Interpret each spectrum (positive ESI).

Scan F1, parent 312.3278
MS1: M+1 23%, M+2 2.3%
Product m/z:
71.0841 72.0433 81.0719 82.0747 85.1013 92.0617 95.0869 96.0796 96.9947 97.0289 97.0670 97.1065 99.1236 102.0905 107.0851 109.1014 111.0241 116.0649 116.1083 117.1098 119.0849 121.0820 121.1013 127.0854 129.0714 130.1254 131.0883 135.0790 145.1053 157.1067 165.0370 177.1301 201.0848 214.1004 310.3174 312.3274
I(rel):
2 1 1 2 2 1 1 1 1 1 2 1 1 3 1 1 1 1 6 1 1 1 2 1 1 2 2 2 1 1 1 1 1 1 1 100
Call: Ion formula probably C20H42NO+. tR 8.3 min.

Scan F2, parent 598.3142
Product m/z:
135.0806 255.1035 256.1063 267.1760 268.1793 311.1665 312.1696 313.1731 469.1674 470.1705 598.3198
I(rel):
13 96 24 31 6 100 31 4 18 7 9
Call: Tentative formulas, best first: C30H45N3NaO8+ (91% of fragment height). The spectrum may be mixed. tR 8.3 min.

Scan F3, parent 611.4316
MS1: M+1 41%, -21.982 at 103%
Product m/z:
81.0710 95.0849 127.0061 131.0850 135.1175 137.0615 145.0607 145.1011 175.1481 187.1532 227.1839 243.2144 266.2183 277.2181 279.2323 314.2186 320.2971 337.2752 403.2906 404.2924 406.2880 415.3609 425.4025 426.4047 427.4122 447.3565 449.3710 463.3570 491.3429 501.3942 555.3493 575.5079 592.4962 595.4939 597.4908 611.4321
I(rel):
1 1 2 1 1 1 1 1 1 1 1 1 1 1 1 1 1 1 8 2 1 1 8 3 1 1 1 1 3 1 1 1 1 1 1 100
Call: The ion is C36H60NaO6+. Another ion of the same compound would help confirm this. tR 8.3 min.

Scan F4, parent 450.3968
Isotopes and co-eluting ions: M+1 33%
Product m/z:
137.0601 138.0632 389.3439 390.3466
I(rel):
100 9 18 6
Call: The ion is C28H52NO3+. A better scan would help confirm this. tR 8.3 min.
Assigned peaks: 389.3439: C26H45O2+ loss of C2H7NO; 137.0601: C8H9O2+

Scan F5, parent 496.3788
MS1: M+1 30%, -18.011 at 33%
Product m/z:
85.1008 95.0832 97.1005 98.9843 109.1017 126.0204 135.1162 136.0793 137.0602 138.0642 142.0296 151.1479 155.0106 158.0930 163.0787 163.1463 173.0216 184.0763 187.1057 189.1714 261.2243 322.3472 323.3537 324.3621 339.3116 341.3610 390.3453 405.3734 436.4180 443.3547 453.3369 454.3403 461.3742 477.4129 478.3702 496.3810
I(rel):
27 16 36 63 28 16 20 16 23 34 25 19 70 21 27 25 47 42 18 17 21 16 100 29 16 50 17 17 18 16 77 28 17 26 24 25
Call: Ion formula probably C25H55NO6P+. tR 8.3 min.
Assigned peaks: 496.3810: precursor; 478.3702: C25H53NO5P+ loss of H2O; 453.3369: C23H50O6P+ loss of C2H5N; 324.3621: C22H46N+; 322.3472: C22H44N+; 173.0216: C3H10O6P+; 155.0106: C3H8O5P+; 151.1479: C11H19+; 137.0602: C8H9O2+; 109.1017: C8H13+; 98.9843: H4O4P+; 97.1005: C7H13+; 85.1008: C6H13+

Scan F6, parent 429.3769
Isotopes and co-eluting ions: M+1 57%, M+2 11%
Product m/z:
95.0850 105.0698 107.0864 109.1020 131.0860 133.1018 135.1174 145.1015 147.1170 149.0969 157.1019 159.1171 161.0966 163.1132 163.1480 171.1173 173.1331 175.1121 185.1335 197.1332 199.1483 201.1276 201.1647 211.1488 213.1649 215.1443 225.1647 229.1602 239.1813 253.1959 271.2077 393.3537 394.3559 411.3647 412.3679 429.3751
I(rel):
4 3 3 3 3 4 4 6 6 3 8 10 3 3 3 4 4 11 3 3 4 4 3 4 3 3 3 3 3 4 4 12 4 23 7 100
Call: Tentatively CCC(CCC(C)C1CCC2C3C(=O)C=C4CC(O)CCC4(C)C3CCC12C)C(C)C or a related isomer (C29H48O2, [M+H]+). Likely class: Steroids and steroid derivatives. tR 8.2 min.
Ranked candidates for C29H48O2 [M+H]+: CCC(CCC(C)C1CCC2C3C(=O)C=C4CC(O)CCC4(C)C3CCC12C)C(C)C, p=35%; CCC(CCC(C)C1CCC2C3C(C=O)=C4CC(O)CCC4(C)C3CCC12C)C(C)C, p=7%; Stigmastane-3,6-dione, CCC(CCC(C)C1CCC2C3CC(=O)C4CC(=O)CCC4(C)C3CCC12C)C(C)C, p=5%; something else, p=53%
Assigned peaks: 429.3751: precursor; 411.3647: C29H47O+ loss of H2O; 393.3537: C29H45+ loss of 2 H2O; 271.2077: C19H27O+; 229.1602: C16H21O+; 225.1647: C17H21+; 215.1443: C15H19O+; 213.1649: C16H21+; 211.1488: C16H19+; 201.1647: C15H21+; 201.1276: C14H17O+; 199.1483: C15H19+; 197.1332: C15H17+; 185.1335: C14H17+; 175.1121: C12H15O+; 173.1331: C13H17+; 171.1173: C13H15+; 163.1480: C12H19+; 163.1132: C11H15O+; 161.0966: C11H13O+; 159.1171: C12H15+; 157.1019: C12H13+; 149.0969: C10H13O+; 147.1170: C11H15+; 145.1015: C11H13+; 135.1174: C10H15+; 133.1018: C10H13+; 131.0860: C10H11+; 109.1020: C8H13+; 107.0864: C8H11+; 105.0698: C8H9+; 95.0850: C7H11+

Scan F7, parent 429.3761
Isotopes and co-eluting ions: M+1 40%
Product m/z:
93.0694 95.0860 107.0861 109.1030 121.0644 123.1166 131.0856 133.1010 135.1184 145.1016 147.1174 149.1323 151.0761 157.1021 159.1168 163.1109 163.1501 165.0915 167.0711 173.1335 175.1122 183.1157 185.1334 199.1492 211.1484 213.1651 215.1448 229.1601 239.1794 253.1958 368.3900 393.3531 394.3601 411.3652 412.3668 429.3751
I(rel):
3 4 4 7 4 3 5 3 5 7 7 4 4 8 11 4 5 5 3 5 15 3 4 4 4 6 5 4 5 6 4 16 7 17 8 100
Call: C29H49O2+; most likely C29H48O2 as [M+H]+. No structure assigned. Likely class: Steroids and steroid derivatives. tR 8.3 min.
Ranked candidates for C29H48O2 [M+H]+: CCC(CCC(C)C1CCC2C3C(=O)C=C4CC(O)CCC4(C)C3CCC12C)C(C)C, p=24%; 6alpha-hydroxystigmast-4-en-3-one, CCC(CCC(C)C1CCC2C3CC(O)C4=CC(=O)CCC4(C)C3CCC12C)C(C)C, p=10%; CCC(CCC(C)C1CCC2C3C(C=O)=C4CC(O)CCC4(C)C3CCC12C)C(C)C, p=5%; something else, p=61%
Assigned peaks: 429.3751: precursor; 411.3652: C29H47O+ loss of H2O; 394.3601: C29H46+•; 393.3531: C29H45+ loss of 2 H2O; 229.1601: C16H21O+; 215.1448: C15H19O+; 213.1651: C16H21+; 211.1484: C16H19+; 199.1492: C15H19+; 185.1334: C14H17+; 175.1122: C12H15O+; 173.1335: C13H17+; 165.0915: C10H13O2+; 159.1168: C12H15+; 157.1021: C12H13+; 151.0761: C9H11O2+; 149.1323: C11H17+; 147.1174: C11H15+; 145.1016: C11H13+; 135.1184: C10H15+; 133.1010: C10H13+; 131.0856: C10H11+; 123.1166: C9H15+; 121.0644: C8H9O+; 107.0861: C8H11+; 95.0860: C7H11+; 93.0694: C7H9+

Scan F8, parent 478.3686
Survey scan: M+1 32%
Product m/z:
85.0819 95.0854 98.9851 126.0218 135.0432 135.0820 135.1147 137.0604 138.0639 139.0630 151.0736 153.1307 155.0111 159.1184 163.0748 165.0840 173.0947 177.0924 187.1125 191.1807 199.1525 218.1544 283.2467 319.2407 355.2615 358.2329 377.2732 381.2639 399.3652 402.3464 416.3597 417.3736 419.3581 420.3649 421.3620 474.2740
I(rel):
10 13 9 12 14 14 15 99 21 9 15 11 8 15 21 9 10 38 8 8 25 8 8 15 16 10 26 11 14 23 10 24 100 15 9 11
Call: The ion is C25H53NO5P+. Another ion of the same compound would help confirm this. tR 8.2 min.

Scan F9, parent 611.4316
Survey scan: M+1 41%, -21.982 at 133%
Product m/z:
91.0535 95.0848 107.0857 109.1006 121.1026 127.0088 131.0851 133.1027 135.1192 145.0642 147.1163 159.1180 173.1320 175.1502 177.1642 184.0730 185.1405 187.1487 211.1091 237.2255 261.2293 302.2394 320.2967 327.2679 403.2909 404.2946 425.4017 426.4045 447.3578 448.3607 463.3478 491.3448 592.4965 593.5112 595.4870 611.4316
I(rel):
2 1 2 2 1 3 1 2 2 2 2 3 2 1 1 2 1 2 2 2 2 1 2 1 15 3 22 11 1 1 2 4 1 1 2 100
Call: The ion is C36H60NaO6+. Another ion of the same compound would help confirm this. tR 8.3 min.

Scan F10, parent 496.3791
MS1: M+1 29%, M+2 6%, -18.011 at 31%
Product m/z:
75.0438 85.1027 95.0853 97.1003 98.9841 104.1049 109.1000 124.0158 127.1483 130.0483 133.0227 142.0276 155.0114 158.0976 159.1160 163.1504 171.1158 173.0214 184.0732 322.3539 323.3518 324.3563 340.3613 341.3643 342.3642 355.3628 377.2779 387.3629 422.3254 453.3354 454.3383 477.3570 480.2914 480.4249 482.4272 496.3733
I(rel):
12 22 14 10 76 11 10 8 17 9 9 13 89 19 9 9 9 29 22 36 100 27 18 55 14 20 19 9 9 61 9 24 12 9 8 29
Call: The ion is C25H55NO6P+. tR 8.3 min.
Assigned peaks: 496.3733: precursor; 453.3354: C23H50O6P+ loss of C2H5N; 184.0732: C5H15NO4P+; 173.0214: C3H10O6P+; 158.0976: C11H12N+; 155.0114: C3H8O5P+; 142.0276: C2H9NO4P+; 127.1483: C9H19+; 124.0158: C2H7NO3P+; 98.9841: H4O4P+; 95.0853: C7H11+; 75.0438: C3H7O2+

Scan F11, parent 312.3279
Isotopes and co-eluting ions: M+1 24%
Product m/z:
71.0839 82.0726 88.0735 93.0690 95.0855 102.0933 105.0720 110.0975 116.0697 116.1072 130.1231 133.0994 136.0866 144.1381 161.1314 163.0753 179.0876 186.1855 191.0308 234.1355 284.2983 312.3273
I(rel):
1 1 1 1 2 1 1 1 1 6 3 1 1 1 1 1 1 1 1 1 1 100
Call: Ion formula probably C20H42NO+. tR 8.2 min.
Assigned peaks: 312.3273: precursor; 186.1855: C11H24NO+; 144.1381: C8H18NO+; 130.1231: C7H16NO+; 116.1072: C6H14NO+; 110.0975: C7H12N+; 95.0855: C7H11+

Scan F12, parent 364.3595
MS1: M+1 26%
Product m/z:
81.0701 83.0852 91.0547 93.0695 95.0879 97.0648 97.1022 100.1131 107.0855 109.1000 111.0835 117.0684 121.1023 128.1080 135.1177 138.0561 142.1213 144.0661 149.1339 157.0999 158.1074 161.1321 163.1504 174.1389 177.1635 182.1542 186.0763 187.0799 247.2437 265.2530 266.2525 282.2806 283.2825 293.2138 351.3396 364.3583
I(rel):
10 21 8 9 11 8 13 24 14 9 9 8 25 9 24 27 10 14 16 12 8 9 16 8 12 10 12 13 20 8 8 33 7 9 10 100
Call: C24H46NO+; most likely C24H45NO as [M+H]+. No structure assigned. A better scan would help confirm this. tR 8.2 min.
Assigned peaks: 364.3583: precursor; 282.2806: C18H36NO+ loss of C6H10; 265.2530: C18H33O+ loss of C6H13N; 247.2437: C18H31+; 182.1542: C11H20NO+; 177.1635: C13H21+; 161.1321: C12H17+; 149.1339: C11H17+; 135.1177: C10H15+; 128.1080: C7H14NO+; 121.1023: C9H13+; 107.0855: C8H11+; 100.1131: C6H14N+; 97.1022: C7H13+; 97.0648: C6H9O+; 93.0695: C7H9+; 91.0547: C7H7+; 83.0852: C6H11+; 81.0701: C6H9+

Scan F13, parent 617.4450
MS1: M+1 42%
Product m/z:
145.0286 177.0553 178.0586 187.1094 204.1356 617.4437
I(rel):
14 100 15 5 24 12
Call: Tentatively COc1cc(C=CC(=O)OCC2COC(=O)CCCCCCCCCCCCCCCCCCCCCCCO2)ccc1O or a related isomer (C37H60O7, [M+H]+). tR 8.2 min.
Ranked candidates: COc1cc(C=CC(=O)OCC2COC(=O)CCCCCCCCCCCCCCCCCCCCCCCO2)ccc1O as [M+H]+, p=32%; COc1cc(C=CC(=O)OCCCCCCCCCCCCCCCCCCCCCCCC(=O)OCC(O)CO)ccc1O as [M+H-H2O]+, p=9%; something else, p=59%
Assigned peaks: 617.4437: precursor; 177.0553: C10H9O3+; 145.0286: C9H5O2+

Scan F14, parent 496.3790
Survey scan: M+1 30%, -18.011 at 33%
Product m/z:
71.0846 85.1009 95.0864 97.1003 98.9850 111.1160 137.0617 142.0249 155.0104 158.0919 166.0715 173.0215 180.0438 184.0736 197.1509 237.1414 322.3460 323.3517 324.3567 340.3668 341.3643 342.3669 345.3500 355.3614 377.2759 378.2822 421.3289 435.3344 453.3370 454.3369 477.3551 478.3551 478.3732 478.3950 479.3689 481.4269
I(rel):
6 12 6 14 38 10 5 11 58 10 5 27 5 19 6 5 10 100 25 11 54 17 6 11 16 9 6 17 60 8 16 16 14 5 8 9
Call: Ion formula probably C25H55NO6P+. This spectrum alone may not be enough to confirm it. tR 8.2 min.

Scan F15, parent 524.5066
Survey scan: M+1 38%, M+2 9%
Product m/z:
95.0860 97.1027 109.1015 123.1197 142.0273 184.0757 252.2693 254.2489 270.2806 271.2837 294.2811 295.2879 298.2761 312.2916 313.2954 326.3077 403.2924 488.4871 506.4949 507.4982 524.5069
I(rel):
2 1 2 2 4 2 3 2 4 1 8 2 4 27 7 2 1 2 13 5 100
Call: C33H66NO3+; most likely C33H67NO4 as [M+H-H2O]+. No structure assigned. tR 8.3 min.
Assigned peaks: 524.5069: precursor; 506.4949: C33H64NO2+ loss of H2O; 488.4871: C33H62NO+ loss of 2 H2O; 326.3077: C20H40NO2+; 312.2916: C19H38NO2+; 298.2761: C18H36NO2+; 294.2811: C19H36NO+; 270.2806: C17H36NO+; 254.2489: C16H32NO+; 252.2693: C17H34N+; 109.1015: C8H13+; 95.0860: C7H11+

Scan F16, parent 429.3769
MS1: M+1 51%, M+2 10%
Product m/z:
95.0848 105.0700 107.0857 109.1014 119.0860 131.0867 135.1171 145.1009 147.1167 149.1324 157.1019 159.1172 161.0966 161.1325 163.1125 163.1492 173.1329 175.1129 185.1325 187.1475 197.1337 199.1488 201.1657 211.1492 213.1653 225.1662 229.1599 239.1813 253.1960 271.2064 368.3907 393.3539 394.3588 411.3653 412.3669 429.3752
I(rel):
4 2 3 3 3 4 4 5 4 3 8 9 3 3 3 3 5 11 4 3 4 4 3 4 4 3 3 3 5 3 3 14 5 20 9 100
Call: Tentatively CCC(CCC(C)C1CCC2C3C(=O)C=C4CC(O)CCC4(C)C3CCC12C)C(C)C or a related isomer (C29H48O2, [M+H]+). tR 8.3 min.
Ranked candidates for C29H48O2 [M+H]+: CCC(CCC(C)C1CCC2C3C(=O)C=C4CC(O)CCC4(C)C3CCC12C)C(C)C, p=24%; 6alpha-hydroxystigmast-4-en-3-one, CCC(CCC(C)C1CCC2C3CC(O)C4=CC(=O)CCC4(C)C3CCC12C)C(C)C, p=10%; CCC(CCC(C)C1CCC2C3C(C=O)=C4CC(O)CCC4(C)C3CCC12C)C(C)C, p=5%; something else, p=61%
Assigned peaks: 429.3752: precursor; 411.3653: C29H47O+ loss of H2O; 393.3539: C29H45+ loss of 2 H2O; 271.2064: C19H27O+; 229.1599: C16H21O+; 213.1653: C16H21+; 211.1492: C16H19+; 201.1657: C15H21+; 199.1488: C15H19+; 197.1337: C15H17+; 187.1475: C14H19+; 185.1325: C14H17+; 175.1129: C12H15O+; 173.1329: C13H17+; 163.1492: C12H19+; 163.1125: C11H15O+; 161.1325: C12H17+; 161.0966: C11H13O+; 159.1172: C12H15+; 157.1019: C12H13+; 149.1324: C11H17+; 147.1167: C11H15+; 145.1009: C11H13+; 135.1171: C10H15+; 131.0867: C10H11+; 119.0860: C9H11+; 109.1014: C8H13+; 107.0857: C8H11+; 105.0700: C8H9+; 95.0848: C7H11+
